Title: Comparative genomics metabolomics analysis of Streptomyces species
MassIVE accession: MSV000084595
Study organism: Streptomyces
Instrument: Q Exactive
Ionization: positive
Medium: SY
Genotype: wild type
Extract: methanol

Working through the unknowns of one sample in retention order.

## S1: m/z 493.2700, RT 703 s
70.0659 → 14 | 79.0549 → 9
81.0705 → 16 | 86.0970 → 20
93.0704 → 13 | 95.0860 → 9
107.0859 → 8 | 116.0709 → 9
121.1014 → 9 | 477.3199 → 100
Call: Ion formula C29H37N2O5+; adduct and structure open. A better scan would help confirm this. Much of the strong signal is not assigned to this ion.

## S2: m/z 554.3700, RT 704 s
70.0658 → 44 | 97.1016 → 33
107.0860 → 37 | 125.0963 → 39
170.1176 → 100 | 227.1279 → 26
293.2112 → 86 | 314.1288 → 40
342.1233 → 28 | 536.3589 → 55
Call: Tentative formulas, best first: C30H52NO8+, score 0.56. Top candidate: [M+H]+ of C30H51NO8. Under C30H52NO8+: fragments: 536.3589 C30H50NO7+, 293.2112 C18H29O3+, 227.1279 C12H19O4+, 170.1176 C9H16NO2+, 125.0963 C8H13O+, 107.0860 C8H11+, 97.1016 C7H13+, 70.0658 C4H8N+.

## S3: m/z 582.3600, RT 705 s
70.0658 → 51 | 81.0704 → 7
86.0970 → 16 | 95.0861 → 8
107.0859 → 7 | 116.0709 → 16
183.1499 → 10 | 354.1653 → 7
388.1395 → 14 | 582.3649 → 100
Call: By mass alone: 116.0709 C5H10NO2+, 107.0859 C8H11+, 95.0861 C7H11+, 86.0970 C5H12N+, 81.0704 C6H9+. Often a marker: 86.0970 (leucine or isoleucine immonium); isomers are possible.

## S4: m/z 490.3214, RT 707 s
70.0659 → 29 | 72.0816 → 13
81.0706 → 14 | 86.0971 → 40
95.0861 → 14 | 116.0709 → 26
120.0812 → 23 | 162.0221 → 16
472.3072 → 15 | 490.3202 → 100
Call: By mass alone: 120.0812 C8H10N+, 116.0709 C5H10NO2+, 95.0861 C7H11+, 86.0971 C5H12N+. Often a marker: 120.0812 (phenylalanine immonium), 86.0971 (leucine or isoleucine immonium); isomers are possible.

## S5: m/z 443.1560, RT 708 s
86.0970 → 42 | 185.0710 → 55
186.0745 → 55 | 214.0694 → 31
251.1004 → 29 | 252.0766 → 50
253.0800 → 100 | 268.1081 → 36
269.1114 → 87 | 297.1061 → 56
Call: By mass alone: 86.0970 C5H12N+. Often a marker: 86.0970 (leucine or isoleucine immonium); isomers are possible.

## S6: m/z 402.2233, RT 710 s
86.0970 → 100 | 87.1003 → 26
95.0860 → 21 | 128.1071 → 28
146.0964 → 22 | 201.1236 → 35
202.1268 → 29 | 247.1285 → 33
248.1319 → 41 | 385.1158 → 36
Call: By mass alone: 146.0964 C10H12N+, 128.1071 C7H14NO+, 95.0860 C7H11+, 86.0970 C5H12N+. Often a marker: 86.0970 (leucine or isoleucine immonium); isomers are possible.

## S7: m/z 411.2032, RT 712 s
79.0549 → 3 | 81.0705 → 4 "C6H9+"
93.0703 → 3 | 130.0652 → 8 "C9H8N+"
185.0710 → 32 "C11H9N2O+" | 213.0658 → 16 "C12H9N2O2+"
248.1182 → 12 "C16H14N3+" | 266.1287 → 100 "C16H16N3O+"
294.1236 → 21 "C17H16N3O2+" | 301.1544 → 3
Call: [M+H]+ of C22H26N4O4; probably CC(C)C(NC(=O)C(NC(=O)c1cc2c(cn1)[nH]c1ccccc12)C(C)C)C(=O)O or a near isomer. Class: Carboxylic acids and derivatives. Confidence 0.72.
Possible structures for C22H26N4O4 [M+H]+ (probability): CC(C)C(NC(=O)C(NC(=O)c1cc2c(cn1)[nH]c1ccccc12)C(C)C)C(=O)O (0.72); not listed (0.28)

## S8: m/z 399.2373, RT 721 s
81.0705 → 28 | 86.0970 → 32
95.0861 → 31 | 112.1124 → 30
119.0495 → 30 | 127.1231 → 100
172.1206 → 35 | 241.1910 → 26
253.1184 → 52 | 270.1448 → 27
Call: By mass alone: 127.1231 C7H15N2+, 112.1124 C7H14N+, 95.0861 C7H11+, 86.0970 C5H12N+, 81.0705 C6H9+. Often a marker: 86.0970 (leucine or isoleucine immonium); isomers are possible.

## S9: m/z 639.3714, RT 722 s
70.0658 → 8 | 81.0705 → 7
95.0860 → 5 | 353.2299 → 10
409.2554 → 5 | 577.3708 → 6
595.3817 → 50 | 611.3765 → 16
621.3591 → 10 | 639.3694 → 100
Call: Precursor loses CO2 to 595.3817. By mass alone: 95.0860 C7H11+. Tentative formulas, best first: C29H55N2O13+, score 0.09.

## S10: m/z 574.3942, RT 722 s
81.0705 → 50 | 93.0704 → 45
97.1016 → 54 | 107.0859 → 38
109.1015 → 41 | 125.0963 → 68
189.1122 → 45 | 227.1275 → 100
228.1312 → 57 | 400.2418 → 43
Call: By mass alone: 125.0963 C8H13O+, 109.1015 C8H13+, 107.0859 C8H11+, 97.1016 C7H13+, 93.0704 C7H9+, 81.0705 C6H9+.

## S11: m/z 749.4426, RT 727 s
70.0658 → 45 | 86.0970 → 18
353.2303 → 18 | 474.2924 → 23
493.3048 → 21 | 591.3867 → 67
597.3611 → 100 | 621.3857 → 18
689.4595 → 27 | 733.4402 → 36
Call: By mass alone: 86.0970 C5H12N+. Often a marker: 86.0970 (leucine or isoleucine immonium); isomers are possible.

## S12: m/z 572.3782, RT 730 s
81.0705 → 19 "C6H9+" | 97.1017 → 44 "C7H13+"
125.0963 → 44 "C8H13O+" | 189.1123 → 28 "C9H17O4+"
227.1278 → 61 "C12H19O4+" | 228.1313 → 36
245.1383 → 26 "C12H21O5+" | 293.2111 → 74 "C18H29O3+"
294.2146 → 100 | 538.3462 → 47
Call: Tentative composition C30H54NO9+. This spectrum alone may not be enough to confirm it. Confidence 0.76.

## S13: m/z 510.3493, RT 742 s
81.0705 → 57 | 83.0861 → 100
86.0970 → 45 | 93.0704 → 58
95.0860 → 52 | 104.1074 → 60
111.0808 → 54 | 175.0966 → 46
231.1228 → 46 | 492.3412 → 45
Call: By mass alone: 111.0808 C7H11O+, 104.1074 C5H14NO+, 95.0860 C7H11+, 93.0704 C7H9+, 86.0970 C5H12N+, 83.0861 C6H11+, 81.0705 C6H9+. Often a marker: 104.1074 (choline), 86.0970 (leucine or isoleucine immonium); isomers are possible.

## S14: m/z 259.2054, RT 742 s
105.0702 → 54 "C8H9+" | 131.0856 → 34 "C10H11+"
145.1012 → 37 "C11H13+" | 159.1168 → 42 "C12H15+"
168.0681 → 32 | 173.1325 → 34 "C13H17+ (C5H10O lost)"
183.0553 → 99 | 241.0606 → 93
241.1949 → 44 "C18H25+ (H2O lost)" | 259.2055 → 100 "precursor"
Call: Ion formula C18H27O+; adduct and structure open. Confidence 1.00.
Possible structures for C18H26O [M+H]+ (probability): CC12CCC3C4CCCC=C4CCC3C1CCC2=O (0.09); CC12CCC3C4CCC=CC4CCC3C1CCC2=O (0.07); not listed (0.84)

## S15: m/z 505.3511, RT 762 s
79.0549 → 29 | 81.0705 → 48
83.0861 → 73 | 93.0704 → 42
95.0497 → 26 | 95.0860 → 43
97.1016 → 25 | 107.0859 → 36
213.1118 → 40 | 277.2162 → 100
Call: By mass alone: 107.0859 C8H11+, 97.1016 C7H13+, 95.0860 C7H11+, 95.0497 C6H7O+, 93.0704 C7H9+, 83.0861 C6H11+, 81.0705 C6H9+. Tentative formulas, best first: C30H49O6+, score 0.27.

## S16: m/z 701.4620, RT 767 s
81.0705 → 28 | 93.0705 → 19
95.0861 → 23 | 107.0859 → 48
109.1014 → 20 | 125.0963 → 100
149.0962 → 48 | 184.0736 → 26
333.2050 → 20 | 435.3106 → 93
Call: By mass alone: 149.0962 C10H13O+, 125.0963 C8H13O+, 109.1014 C8H13+, 107.0859 C8H11+, 95.0861 C7H11+.

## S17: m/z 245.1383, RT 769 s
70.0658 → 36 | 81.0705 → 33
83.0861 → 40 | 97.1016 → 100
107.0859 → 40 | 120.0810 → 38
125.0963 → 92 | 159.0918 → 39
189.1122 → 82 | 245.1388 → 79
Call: Precursor loses C6H10O5 to 83.0861. By mass alone: 159.0918 C10H11N2+, 125.0963 C8H13O+, 120.0810 C8H10N+, 107.0859 C8H11+, 97.1016 C7H13+, 83.0861 C6H11+, 81.0705 C6H9+. Often a marker: 159.0918 (tryptophan immonium), 120.0810 (phenylalanine immonium); isomers are possible.

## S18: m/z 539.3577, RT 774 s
81.0705 → 37 "C6H9+" | 93.0704 → 37 "C7H9+"
97.1017 → 39 "C7H13+" | 107.0859 → 35 "C8H11+"
125.0963 → 42 "C8H13O+" | 227.1279 → 60 "C12H19O4+"
228.1313 → 41 | 277.2162 → 65 "C18H29O2+"
278.2197 → 100 | 522.3500 → 71
Call: Ion formula C30H51O8+; adduct and structure open. Confidence 0.94.

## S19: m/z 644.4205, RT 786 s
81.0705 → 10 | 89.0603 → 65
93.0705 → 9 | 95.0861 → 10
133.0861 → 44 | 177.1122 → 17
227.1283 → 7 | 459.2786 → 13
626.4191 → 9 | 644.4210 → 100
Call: Tentative formulas, best first: C30H62NO13+, score 0.67. Under C30H62NO13+: main product ions: 227.1283 C12H19O4+, 177.1122 C8H17O4+, 133.0861 C6H13O3+, 95.0861 C7H11+, 93.0705 C7H9+, 89.0603 C4H9O2+, 81.0705 C6H9+.

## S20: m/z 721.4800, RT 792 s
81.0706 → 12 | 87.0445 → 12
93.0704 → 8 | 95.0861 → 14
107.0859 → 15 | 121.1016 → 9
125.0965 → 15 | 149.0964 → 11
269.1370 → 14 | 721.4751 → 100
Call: By mass alone: 149.0964 C10H13O+, 125.0965 C8H13O+, 121.1016 C9H13+, 107.0859 C8H11+, 95.0861 C7H11+, 93.0704 C7H9+, 87.0445 C4H7O2+.

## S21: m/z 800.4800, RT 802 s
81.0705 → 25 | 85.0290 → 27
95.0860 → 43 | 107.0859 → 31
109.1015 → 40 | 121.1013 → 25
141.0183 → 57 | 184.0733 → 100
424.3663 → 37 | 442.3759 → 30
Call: By mass alone: 141.0183 C6H5O4+, 121.1013 C9H13+, 109.1015 C8H13+, 107.0859 C8H11+, 95.0860 C7H11+, 85.0290 C4H5O2+, 81.0705 C6H9+.

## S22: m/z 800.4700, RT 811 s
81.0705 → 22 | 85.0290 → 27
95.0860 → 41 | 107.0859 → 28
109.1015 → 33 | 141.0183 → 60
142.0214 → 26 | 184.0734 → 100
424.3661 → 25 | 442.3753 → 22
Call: By mass alone: 141.0183 C6H5O4+, 109.1015 C8H13+, 107.0859 C8H11+, 95.0860 C7H11+, 85.0290 C4H5O2+, 81.0705 C6H9+.

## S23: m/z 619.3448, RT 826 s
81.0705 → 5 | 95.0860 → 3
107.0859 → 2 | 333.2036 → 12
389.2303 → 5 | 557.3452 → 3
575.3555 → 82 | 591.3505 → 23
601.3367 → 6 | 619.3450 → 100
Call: Precursor loses CO to 591.3505, CO2 to 575.3555. Tentative formulas, best first: C36H45F2N4O3+, score 0.53; C32H52NaO10+, score 0.38. Top candidate: [M+H]+ of C36H44F2N4O3. Under C36H45F2N4O3+: fragment formulas: 601.3367 C36H43F2N4O2+, 591.3505 C35H45F2N4O2+, 575.3555 C35H45F2N4O+, 389.2303 C24H31F2O2+, 333.2036 C21H27F2O+, 81.0705 C6H9+.

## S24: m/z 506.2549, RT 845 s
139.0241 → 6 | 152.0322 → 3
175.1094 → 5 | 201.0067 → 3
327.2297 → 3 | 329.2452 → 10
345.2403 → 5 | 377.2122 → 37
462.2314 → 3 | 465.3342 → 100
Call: Ion formula C25H41NNaO6S+; adduct and structure open. A better scan would help confirm this. Much of the strong signal is not assigned to this ion.

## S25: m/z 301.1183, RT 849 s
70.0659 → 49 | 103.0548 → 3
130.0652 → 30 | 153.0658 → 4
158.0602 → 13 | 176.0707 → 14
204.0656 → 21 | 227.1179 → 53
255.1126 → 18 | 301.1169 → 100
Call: Precursor loses CH2O2 to 255.1126, C2H2O3 to 227.1179. By mass alone: 153.0658 C7H9N2O2+, 130.0652 C9H8N+, 103.0548 C8H7+. Often a marker: 130.0652 (indole methylene); isomers are possible.

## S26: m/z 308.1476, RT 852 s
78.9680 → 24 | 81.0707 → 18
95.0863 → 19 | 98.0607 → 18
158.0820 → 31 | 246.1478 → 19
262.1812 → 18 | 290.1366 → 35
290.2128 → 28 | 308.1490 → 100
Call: Precursor loses H2O to 290.1366. By mass alone: 98.0607 C5H8NO+.

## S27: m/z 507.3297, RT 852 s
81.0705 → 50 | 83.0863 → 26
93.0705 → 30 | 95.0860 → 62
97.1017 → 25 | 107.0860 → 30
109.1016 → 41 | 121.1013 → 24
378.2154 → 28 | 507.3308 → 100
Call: By mass alone: 121.1013 C9H13+, 109.1016 C8H13+, 107.0860 C8H11+, 97.1017 C7H13+, 95.0860 C7H11+, 93.0705 C7H9+, 81.0705 C6H9+.

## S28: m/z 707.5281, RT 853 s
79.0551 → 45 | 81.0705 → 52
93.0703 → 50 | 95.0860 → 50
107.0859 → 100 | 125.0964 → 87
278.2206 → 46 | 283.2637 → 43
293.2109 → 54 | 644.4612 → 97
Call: By mass alone: 125.0964 C8H13O+, 107.0859 C8H11+, 95.0860 C7H11+, 93.0703 C7H9+.

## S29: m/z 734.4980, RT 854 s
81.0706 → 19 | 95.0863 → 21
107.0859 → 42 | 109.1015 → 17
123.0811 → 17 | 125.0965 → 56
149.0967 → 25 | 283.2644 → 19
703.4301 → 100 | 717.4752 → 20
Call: By mass alone: 149.0967 C10H13O+, 125.0965 C8H13O+, 123.0811 C8H11O+, 109.1015 C8H13+, 107.0859 C8H11+.

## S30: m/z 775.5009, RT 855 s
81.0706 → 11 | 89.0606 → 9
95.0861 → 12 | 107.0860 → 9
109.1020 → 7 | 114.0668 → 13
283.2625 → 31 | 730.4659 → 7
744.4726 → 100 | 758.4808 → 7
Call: By mass alone: 114.0668 C4H8N3O+, 107.0860 C8H11+, 95.0861 C7H11+.

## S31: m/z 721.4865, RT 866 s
81.0705 → 28 "C6H9+" | 95.0860 → 26 "C7H11+"
107.0859 → 100 "C8H11+" | 121.1018 → 23 "C9H13+"
125.0962 → 65 "C8H13O+" | 149.0965 → 44 "C10H13O+"
153.0911 → 48 "C9H13O2+" | 167.1066 → 90 "C10H15O2+"
185.1173 → 59 "C10H17O3+" | 265.1805 → 51 "C16H25O3+"
Call: Ion C41H69O10+, likely [M+H]+ of C41H68O10; structure open. Confidence 0.76.
Possible structures for C41H68O10 [M+H]+ (probability): COC(=O)C(C)C1OC(CC2CC(OC)C(C)C3(O2)OC(C)(C2CCC(C)(C4OC(C5OC(C=O)C(C)CC5C)CC4C)O2)CC3C)CCC1C (in silico) (0.10); not listed (0.90)

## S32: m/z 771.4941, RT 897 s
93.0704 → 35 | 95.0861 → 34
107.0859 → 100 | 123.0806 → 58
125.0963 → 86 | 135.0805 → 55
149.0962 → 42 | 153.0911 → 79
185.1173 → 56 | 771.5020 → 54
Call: By mass alone: 149.0962 C10H13O+, 135.0805 C9H11O+, 125.0963 C8H13O+, 123.0806 C8H11O+, 107.0859 C8H11+, 95.0861 C7H11+, 93.0704 C7H9+.

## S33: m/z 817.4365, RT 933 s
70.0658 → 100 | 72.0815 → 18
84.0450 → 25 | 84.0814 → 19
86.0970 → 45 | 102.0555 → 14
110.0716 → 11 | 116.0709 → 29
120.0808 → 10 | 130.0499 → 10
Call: By mass alone: 130.0499 C5H8NO3+, 120.0808 C8H10N+, 116.0709 C5H10NO2+, 110.0716 C5H8N3+, 102.0555 C4H8NO2+, 86.0970 C5H12N+, 84.0814 C5H10N+, 84.0450 C4H6NO+. Often a marker: 86.0970 (leucine or isoleucine immonium), 84.0814 (lysine or pipecolate immonium), 84.0450 (glutamate or glutamine fragment); isomers are possible.

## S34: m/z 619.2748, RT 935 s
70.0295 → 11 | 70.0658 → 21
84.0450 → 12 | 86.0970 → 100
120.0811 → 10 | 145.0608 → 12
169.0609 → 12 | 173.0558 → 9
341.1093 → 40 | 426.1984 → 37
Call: By mass alone: 173.0558 C6H9N2O4+, 169.0609 C7H9N2O3+, 145.0608 C5H9N2O3+, 120.0811 C8H10N+, 86.0970 C5H12N+, 84.0450 C4H6NO+. Often a marker: 86.0970 (leucine or isoleucine immonium); isomers are possible.
